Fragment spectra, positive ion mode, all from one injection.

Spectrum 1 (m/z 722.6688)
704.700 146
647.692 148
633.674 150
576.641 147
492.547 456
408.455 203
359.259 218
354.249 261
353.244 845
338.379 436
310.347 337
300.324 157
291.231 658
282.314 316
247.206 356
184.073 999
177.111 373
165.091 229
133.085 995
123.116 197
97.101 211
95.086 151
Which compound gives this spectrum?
Small ions: 123.116 C9H15+, 97.101 C7H13+, 95.086 C7H11+. No confident formula. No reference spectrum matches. Eluted at 73.2 min.

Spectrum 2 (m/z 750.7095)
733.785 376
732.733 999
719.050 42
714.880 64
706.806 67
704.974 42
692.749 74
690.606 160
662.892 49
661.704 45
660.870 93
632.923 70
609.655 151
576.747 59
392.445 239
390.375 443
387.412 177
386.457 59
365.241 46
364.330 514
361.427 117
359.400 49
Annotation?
Ion formula probably C51H92NO2+. Eluted at 74.4 min.

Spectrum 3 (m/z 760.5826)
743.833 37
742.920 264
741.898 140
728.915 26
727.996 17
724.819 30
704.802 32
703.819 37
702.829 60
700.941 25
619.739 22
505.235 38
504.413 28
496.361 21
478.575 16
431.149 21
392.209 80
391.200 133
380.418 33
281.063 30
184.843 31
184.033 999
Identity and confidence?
Ion formula C42H83NO8P+; adduct and structure open. Eluted at 71.3 min.

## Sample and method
Sample origin: Homo sapiens
Mass spectrometer: LTQ Orbitrap Velos
Run details: method: lipidomics LC-MS/MS, HSST3 column, positive mode; time: 36 h; treatment: icMERS-CoV infection; material: primary lung fibroblasts
Title: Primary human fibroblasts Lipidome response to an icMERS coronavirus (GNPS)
